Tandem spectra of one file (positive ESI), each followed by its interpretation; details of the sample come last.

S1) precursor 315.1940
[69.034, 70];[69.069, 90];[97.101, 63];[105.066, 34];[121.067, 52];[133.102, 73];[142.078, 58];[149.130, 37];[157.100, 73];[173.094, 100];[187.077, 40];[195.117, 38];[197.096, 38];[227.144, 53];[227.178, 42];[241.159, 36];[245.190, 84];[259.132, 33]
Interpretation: C20H27O3+; most likely C20H26O3 as [M+H]+. No structure assigned. RT 48 s.

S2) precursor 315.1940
[55.054, 66] (C4H7+);[69.069, 80] (C5H9+);[79.053, 83] (C6H7+);[107.085, 86] (C8H11+);[113.023, 73] (C5H5O3+);[121.103, 61];[135.084, 73];[139.074, 100];[159.116, 53];[169.102, 50];[170.107, 47];[175.073, 47];[185.132, 54] (C14H17+);[187.112, 86] (C13H15O+);[189.127, 73] (C13H17O+);[195.118, 56] (C15H15+);[255.134, 79];[259.201, 60]
Interpretation: Composition C20H27O3+; not identified further. RT 48 s.
Ranked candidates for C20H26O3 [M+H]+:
  4-Oxoretinoic acid, CC(C=CC1=C(C)C(=O)CCC1(C)C)=CC=CC(C)=CC(=O)O, p=19%
  4-Oxo-13-cis-retinoate, CC(C=CC1=C(C)CCC(=O)C1(C)C)=CC=CC(C)=CC(=O)O, p=5%
  something else, p=76%

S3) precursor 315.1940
[55.053, 81] (C4H7+);[69.033, 86] (C4H5O+);[77.039, 77] (C6H5+);[83.047, 58];[105.033, 92] (C7H5O+);[107.085, 52] (C8H11+);[109.065, 60] (C7H9O+);[117.068, 36];[121.100, 60];[123.045, 69] (C7H7O2+);[155.088, 84];[173.098, 93];[175.075, 71] (C11H11O2+);[175.112, 77] (C12H15O+);[187.112, 42] (C13H15O+);[195.115, 100];[201.124, 64];[229.823, 42]
Interpretation: Composition C20H27O3+; not identified further. RT 50 s.
Ranked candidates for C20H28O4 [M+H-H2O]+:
  Petasitin, CC=C(C)C(=O)OC1CCC2=CC(=O)C(C(C)(C)O)=CC2(C)C1C, p=13%
  C=C(C)C1CC2(C)C(=CC1=O)C(O)CC(OC(=O)C(C)=CC)C2C, p=3%
  something else, p=84%

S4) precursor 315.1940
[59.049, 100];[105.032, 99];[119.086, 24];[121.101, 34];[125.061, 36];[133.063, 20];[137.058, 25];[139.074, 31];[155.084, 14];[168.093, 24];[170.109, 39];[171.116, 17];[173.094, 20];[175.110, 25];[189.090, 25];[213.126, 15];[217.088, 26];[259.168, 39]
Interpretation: C20H27O3+; most likely C20H26O3 as [M+H]+. No structure assigned. RT 50 s.

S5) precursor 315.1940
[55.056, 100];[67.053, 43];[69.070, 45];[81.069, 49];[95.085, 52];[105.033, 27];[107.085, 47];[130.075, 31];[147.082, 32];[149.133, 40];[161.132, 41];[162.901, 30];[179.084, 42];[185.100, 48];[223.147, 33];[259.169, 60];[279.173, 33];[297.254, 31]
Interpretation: C20H27O3+; most likely C20H26O3 as [M+H]+. No structure assigned. RT 51 s.

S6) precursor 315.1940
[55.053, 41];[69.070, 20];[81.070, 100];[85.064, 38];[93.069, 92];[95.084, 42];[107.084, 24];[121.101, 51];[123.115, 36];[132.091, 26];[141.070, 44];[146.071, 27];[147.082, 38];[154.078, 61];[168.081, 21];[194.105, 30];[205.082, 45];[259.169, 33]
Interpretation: Composition C20H27O3+; not identified further. RT 52 s.

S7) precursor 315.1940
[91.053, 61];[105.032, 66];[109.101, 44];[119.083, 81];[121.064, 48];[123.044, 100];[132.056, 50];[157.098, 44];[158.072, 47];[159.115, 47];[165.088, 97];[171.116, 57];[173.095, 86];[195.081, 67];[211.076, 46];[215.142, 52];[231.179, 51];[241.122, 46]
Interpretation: Composition C20H27O3+; not identified further. Some main peaks are unassigned, so the spectrum may be mixed. RT 52 s.

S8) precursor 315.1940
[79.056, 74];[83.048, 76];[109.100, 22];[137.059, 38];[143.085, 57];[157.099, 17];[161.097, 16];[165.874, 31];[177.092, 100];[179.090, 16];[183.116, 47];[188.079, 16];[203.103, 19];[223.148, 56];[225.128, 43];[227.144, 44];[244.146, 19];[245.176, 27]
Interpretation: C20H27O3+; most likely C20H26O3 as [M+H]+. No structure assigned. RT 53 s.

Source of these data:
Source: Sandwithia guyanensis
Acquired on: 6520 Quadrupole Time-of-Flight LC/MS
Preparation in this study: Bark extract fractionated chromatographically; fractions analysed by LC-MS/MS in positive mode on an Agilent 6520 QTOF.
This injection: material: bark; fraction: F5
Data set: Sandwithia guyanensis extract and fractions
